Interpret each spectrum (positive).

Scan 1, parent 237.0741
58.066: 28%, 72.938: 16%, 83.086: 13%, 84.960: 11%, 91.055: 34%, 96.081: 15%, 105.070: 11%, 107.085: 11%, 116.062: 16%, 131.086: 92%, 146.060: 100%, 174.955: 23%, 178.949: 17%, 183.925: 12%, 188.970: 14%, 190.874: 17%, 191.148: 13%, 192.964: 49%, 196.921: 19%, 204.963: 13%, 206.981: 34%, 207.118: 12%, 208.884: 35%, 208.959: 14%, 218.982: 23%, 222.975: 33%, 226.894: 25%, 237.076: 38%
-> Small ions: 131.086 C10H11+, 107.085 C8H11+, 105.070 C8H9+, 91.055 C7H7+, 83.086 C6H11+, 58.066 C3H8N+. The spectrum may be mixed. It comes off at 3.0 min. Collision energy 40.

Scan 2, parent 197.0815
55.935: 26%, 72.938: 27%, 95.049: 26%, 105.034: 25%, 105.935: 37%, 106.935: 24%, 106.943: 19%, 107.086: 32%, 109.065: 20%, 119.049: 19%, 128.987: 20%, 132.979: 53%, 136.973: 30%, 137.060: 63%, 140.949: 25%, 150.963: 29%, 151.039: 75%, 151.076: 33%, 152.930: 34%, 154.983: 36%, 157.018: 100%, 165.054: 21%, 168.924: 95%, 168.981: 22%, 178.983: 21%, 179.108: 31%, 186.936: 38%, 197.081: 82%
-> Neutral losses: CH2O2 to 151.076, C2H4O2 to 137.060. Small ions: 109.065 C7H9O+, 107.086 C8H11+, 95.049 C6H7O+. The spectrum may be mixed. It comes off at 3.0 min. Collision energy 40.

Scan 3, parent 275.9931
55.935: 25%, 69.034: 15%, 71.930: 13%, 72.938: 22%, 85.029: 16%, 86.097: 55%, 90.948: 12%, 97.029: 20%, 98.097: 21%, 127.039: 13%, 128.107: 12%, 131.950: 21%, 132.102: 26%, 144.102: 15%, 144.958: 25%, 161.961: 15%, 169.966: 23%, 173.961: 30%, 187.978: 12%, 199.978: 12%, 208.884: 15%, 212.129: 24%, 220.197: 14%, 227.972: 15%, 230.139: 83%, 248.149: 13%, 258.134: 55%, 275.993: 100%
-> Reads as inorganic or metal-containing ion. This scan alone may not settle the call. Estimated probability 0.78. The spectrum may be mixed. It comes off at 3.0 min. Collision energy 40.

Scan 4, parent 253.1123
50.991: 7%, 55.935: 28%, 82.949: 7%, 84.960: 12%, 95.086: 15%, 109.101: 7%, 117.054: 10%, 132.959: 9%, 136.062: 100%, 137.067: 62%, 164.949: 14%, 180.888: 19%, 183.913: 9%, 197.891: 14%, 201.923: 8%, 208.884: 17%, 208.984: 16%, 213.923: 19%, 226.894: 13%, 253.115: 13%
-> [M+H]+ of C10H13N5O3; best candidate, uncertain: Deoxyadenosine, Nc1ncnc2c1ncn2C1CC(O)C(CO)O1. What was isolated is the M+1 isotope of that ion. Estimated probability 0.55. The spectrum may be mixed. It comes off at 3.0 min. Collision energy 40.

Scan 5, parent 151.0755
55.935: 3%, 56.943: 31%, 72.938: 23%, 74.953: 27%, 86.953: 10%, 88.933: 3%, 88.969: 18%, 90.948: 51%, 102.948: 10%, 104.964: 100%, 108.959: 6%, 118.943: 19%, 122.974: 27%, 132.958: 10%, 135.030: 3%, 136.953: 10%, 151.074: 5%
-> Reads as inorganic or metal-containing ion. Estimated probability 0.80. The spectrum may be mixed. It comes off at 3.0 min. Collision energy 40.

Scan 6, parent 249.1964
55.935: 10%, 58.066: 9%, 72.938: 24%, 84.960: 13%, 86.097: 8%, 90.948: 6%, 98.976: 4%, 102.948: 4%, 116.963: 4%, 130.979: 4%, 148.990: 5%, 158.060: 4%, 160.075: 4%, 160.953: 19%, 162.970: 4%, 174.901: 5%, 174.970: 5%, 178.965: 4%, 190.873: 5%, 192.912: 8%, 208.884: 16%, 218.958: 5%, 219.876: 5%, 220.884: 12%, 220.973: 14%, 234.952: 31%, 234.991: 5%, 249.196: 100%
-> Reads as inorganic or metal-containing ion. Estimated probability 0.80. The spectrum may be mixed. It comes off at 3.0 min. Collision energy 40.

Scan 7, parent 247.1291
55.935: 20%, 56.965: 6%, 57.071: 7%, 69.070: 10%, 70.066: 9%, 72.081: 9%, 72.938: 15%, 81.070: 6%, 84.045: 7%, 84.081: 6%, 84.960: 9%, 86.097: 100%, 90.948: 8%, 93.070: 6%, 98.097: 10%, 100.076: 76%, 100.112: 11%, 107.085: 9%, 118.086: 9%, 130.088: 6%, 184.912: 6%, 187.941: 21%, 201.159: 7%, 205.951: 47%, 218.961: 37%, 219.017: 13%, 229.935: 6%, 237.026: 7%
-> Small ions: 107.085 C8H11+, 100.112 C6H14N+, 100.076 C5H10NO+, 98.097 C6H12N+, 93.070 C7H9+, 86.097 C5H12N+, 84.081 C5H10N+, 84.045 C4H6NO+, 81.070 C6H9+, 72.081 C4H10N+, 70.066 C4H8N+, 69.070 C5H9+, 57.071 C4H9+. The spectrum may be mixed. It comes off at 3.0 min. Collision energy 40.

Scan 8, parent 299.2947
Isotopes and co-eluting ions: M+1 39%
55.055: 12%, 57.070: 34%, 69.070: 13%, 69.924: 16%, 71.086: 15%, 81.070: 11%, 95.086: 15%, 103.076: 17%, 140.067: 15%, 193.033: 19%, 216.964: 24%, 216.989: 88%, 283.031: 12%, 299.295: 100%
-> The ion is C19H39O2+. It comes off at 3.0 min. Collision energy 40.

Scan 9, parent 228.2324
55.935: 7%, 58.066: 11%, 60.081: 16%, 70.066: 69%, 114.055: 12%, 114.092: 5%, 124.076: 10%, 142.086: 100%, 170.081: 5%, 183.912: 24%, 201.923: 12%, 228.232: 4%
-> Small ions: 70.066 C4H8N+, 60.081 C3H10N+, 58.066 C3H8N+. The spectrum may be mixed. It comes off at 3.0 min. Collision energy 40.

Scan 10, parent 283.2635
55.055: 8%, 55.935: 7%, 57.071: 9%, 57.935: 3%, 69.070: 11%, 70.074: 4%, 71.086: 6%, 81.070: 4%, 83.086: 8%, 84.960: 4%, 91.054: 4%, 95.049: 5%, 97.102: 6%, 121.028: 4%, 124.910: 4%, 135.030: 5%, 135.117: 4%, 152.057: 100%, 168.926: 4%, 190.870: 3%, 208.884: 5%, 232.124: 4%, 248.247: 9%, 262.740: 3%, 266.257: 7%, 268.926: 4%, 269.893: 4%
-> Best ion formula, uncertain: C18H35O2+. Some main peaks are unassigned, so the spectrum may be mixed. The spectrum may be mixed. It comes off at 3.0 min. Collision energy 40.

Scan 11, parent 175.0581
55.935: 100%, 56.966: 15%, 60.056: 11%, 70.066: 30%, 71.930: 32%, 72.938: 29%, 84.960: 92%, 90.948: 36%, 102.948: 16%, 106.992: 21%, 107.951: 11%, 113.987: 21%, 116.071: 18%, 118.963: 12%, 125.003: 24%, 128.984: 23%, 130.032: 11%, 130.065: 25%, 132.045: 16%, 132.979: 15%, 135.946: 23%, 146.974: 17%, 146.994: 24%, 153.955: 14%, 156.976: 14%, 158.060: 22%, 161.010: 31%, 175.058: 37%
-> Small ions: 70.066 C4H8N+. The spectrum may be mixed. It comes off at 3.0 min. Collision energy 40.

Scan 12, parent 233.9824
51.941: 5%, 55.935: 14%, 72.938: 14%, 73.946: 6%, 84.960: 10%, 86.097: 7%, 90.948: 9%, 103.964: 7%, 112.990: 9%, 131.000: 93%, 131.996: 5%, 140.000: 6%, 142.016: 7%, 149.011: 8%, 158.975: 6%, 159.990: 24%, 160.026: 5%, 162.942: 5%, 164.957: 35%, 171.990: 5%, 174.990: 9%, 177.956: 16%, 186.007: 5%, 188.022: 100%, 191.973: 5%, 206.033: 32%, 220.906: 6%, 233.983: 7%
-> Reads as inorganic or metal-containing ion. This scan alone may not settle the call. Estimated probability 0.78. The spectrum may be mixed. It comes off at 3.0 min. Collision energy 40.

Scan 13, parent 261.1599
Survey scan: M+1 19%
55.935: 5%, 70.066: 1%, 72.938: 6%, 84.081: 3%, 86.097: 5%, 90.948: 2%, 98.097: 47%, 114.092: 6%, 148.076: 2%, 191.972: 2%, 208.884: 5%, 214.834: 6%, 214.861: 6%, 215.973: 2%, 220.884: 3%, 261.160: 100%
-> Candidate ion formulas, none certain: C15H21N2O2+ (score 0.46, explains 41%). Small ions: 114.092 C6H12NO+, 98.097 C6H12N+, 86.097 C5H12N+, 84.081 C5H10N+. It comes off at 3.0 min. Collision energy 40.

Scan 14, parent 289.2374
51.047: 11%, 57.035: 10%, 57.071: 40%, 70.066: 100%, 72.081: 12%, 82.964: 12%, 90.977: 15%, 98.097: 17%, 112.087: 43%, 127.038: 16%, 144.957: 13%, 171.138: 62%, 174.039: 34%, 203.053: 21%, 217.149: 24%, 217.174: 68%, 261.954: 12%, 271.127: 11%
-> Small ions: 112.087 C5H10N3+, 98.097 C6H12N+, 72.081 C4H10N+, 70.066 C4H8N+, 57.071 C4H9+. The spectrum may be mixed. It comes off at 3.0 min. Collision energy 40.

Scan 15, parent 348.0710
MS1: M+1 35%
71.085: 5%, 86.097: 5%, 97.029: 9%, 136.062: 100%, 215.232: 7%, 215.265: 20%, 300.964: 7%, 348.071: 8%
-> Small ions: 136.062 C5H6N5+, 97.029 C5H5O2+. It comes off at 3.0 min. Collision energy 40.

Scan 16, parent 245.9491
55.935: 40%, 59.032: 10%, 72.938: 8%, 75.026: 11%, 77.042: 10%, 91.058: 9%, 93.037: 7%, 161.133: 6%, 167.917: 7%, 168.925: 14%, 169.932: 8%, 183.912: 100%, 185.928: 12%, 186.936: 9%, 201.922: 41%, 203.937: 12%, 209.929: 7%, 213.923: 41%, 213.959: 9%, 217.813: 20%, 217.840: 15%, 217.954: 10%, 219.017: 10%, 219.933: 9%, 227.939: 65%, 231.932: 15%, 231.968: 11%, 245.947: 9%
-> Reads as inorganic or metal-containing ion. Estimated probability 0.80. The spectrum may be mixed. It comes off at 3.0 min. Collision energy 40.

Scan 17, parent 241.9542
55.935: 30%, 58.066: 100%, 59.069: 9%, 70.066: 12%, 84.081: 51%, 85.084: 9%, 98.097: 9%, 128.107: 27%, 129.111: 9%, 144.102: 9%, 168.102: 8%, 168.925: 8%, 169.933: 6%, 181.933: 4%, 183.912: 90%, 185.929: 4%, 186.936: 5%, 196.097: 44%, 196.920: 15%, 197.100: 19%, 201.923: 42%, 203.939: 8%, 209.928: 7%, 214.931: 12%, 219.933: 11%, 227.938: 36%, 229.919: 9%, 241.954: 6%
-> Reads as iron adduct ion (FeC4H10O6S+). Estimated probability 0.90. The spectrum may be mixed. It comes off at 3.0 min. Collision energy 40.

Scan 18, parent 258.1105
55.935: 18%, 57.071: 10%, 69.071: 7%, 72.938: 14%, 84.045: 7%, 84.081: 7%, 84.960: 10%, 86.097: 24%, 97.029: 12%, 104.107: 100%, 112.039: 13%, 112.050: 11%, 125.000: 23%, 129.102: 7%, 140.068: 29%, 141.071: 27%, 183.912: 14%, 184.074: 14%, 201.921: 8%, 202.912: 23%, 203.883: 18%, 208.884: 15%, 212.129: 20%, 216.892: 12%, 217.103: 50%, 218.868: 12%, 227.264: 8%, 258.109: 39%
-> The ion is C8H21NO6P+. The spectrum may be mixed. It comes off at 3.0 min. Collision energy 40.

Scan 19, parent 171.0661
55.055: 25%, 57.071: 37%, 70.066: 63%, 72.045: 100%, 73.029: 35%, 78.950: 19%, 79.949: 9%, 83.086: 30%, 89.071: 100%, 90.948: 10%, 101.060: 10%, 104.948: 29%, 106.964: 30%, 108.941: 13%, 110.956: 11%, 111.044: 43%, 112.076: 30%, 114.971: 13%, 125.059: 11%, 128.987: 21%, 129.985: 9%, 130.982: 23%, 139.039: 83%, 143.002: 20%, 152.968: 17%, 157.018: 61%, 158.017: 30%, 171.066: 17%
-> Neutral losses: C2H4O2 to 111.044. Small ions: 111.044 C6H7O2+, 89.071 C3H9N2O+, 83.086 C6H11+, 73.029 C3H5O2+, 57.071 C4H9+, 55.055 C4H7+. The spectrum may be mixed. It comes off at 3.0 min. Collision energy 40.

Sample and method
Sample origin: Triticum aestivum
Acquired on: Thermo Q Exactive HF-X Orbitrap
Sample metadata: method: positive polarity, C18; material: grain; extract: 80% methanol; strain: Zhoumai 22; sample source: wheat grains; cultivar: ZM22
Dataset: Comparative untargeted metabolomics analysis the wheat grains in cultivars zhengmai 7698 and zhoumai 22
